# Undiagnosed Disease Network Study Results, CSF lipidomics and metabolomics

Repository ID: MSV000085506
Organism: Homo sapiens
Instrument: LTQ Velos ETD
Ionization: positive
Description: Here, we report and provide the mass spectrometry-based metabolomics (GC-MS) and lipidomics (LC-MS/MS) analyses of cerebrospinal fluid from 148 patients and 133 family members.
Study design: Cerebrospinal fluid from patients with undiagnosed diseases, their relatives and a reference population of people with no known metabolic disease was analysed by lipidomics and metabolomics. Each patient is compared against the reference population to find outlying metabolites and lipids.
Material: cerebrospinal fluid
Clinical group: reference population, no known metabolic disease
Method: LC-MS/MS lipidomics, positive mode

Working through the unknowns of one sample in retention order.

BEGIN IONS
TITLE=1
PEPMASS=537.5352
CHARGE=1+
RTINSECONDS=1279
282.2794 100 C18H36NO+
299.3062 47 C18H39N2O+
281.2958 27 C18H37N2+
310.3109 3
254.2482 3
537.5380 2 C34H69N2O2+ (precursor)
END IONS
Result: [M+H]+ of C34H68N2O2; a weak lead is N-[2-(hexadecanoylamino)ethyl]hexadecanamide, CCCCCCCCCCCCCCCC(=O)NCCNC(=O)CCCCCCCCCCCCCCC or something close to it. Likely class: Fatty Acyls.
Structure candidates for C34H68N2O2 [M+H]+, most likely first: N-[2-(hexadecanoylamino)ethyl]hexadecanamide, CCCCCCCCCCCCCCCC(=O)NCCNC(=O)CCCCCCCCCCCCCCC: 57%; CCCCCCCCCCCCCCCCCC(=O)NCCNC(=O)CCCCCCCCCCCCC (in silico): 4%; not listed: 39%

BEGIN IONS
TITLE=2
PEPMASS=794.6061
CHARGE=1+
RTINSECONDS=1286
184.0293 100
735.5764 97
794.5986 13 C46H85NO7P+ (precursor)
526.3300 10 C28H49NO6P+
734.5909 7
508.4033 3
611.6670 3
END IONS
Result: Likely formula C46H84NO7P ([M+H]+, ion C46H85NO7P+).

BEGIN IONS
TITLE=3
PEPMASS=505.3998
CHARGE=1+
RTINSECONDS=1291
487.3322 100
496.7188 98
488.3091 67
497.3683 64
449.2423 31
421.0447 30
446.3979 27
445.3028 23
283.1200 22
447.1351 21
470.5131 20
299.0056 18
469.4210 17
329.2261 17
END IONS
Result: Best ion formula, uncertain: C30H53N2O4+. This scan alone may not settle the call.

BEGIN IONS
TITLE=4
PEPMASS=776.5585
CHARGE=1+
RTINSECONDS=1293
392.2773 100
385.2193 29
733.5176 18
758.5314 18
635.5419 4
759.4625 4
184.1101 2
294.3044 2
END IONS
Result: Composition C45H79NO7P+; not identified further. This scan alone may not settle the call.

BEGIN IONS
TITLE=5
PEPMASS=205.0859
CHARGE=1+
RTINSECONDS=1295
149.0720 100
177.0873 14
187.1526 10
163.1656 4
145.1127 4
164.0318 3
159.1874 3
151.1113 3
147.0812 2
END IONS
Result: Composition C12H13O3+; not identified further. This scan alone may not settle the call. Some main peaks are unassigned, so the spectrum may be mixed.

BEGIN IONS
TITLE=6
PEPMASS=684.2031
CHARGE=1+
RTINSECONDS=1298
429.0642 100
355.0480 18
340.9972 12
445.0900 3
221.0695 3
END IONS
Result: Likely siloxane background ion. This scan alone may not settle the call.

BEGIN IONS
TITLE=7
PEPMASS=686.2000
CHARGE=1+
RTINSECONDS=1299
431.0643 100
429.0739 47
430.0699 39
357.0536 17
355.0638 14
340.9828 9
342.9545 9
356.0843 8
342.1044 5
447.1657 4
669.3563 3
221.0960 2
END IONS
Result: Likely siloxane background ion. This scan alone may not settle the call.

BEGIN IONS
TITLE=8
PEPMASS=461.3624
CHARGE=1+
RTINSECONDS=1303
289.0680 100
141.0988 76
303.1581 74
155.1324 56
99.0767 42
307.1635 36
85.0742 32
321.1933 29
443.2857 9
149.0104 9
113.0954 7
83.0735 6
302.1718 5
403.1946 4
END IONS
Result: Best ion formula, uncertain: C29H49O4+. This scan alone may not settle the call. Some main peaks are unassigned, so the spectrum may be mixed.

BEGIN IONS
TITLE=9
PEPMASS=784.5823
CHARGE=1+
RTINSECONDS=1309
146.9820 100 C2H5NaO4P+
601.5172 65
579.5358 57
725.5105 25 C39H75NaO8P+ (C3H9N lost)
784.5846 11 C42H84NNaO8P+ (precursor)
441.2383 5 C21H39NaO6P+
END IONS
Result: Best ion formula, uncertain: C42H84NNaO8P+. Likely class: Glycerophospholipids.

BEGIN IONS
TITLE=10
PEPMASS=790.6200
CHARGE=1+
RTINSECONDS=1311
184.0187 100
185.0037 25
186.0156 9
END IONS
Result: Best ion formula, uncertain: C47H84NO8+. This scan alone may not settle the call. Some main peaks are unassigned, so the spectrum may be mixed.

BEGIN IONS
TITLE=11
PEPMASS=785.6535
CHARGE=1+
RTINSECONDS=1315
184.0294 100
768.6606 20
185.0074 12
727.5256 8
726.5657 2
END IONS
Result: A weak lead: SM 40:2;O2, C45H89N2O6P, [M+H]+. This scan alone may not settle the call.

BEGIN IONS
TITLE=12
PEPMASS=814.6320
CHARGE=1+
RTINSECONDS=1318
184.0354 100
754.6136 12 C44H85NO6P+ (C2H4O2 lost)
755.5634 7 C43H80O8P+ (C3H9N lost)
796.5875 4
END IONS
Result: Likely formula C46H88NO8P ([M+H]+, ion C46H89NO8P+). Likely class: Glycerophospholipids. This scan alone may not settle the call.

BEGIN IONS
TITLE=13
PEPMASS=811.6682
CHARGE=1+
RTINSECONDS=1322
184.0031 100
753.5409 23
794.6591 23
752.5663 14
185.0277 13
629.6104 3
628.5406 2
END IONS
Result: Best ion formula, uncertain: C47H92N2O6P+. This scan alone may not settle the call.

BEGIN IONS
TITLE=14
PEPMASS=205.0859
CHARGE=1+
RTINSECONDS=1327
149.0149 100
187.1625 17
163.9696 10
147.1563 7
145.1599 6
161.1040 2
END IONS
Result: Best ion formula, uncertain: C12H13O3+. This scan alone may not settle the call. Some main peaks are unassigned, so the spectrum may be mixed.

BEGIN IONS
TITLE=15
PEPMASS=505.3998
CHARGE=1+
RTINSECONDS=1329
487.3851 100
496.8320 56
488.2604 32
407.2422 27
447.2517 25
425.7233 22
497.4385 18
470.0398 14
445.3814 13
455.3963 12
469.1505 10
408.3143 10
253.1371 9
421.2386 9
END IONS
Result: Best ion formula, uncertain: C30H53N2O4+.
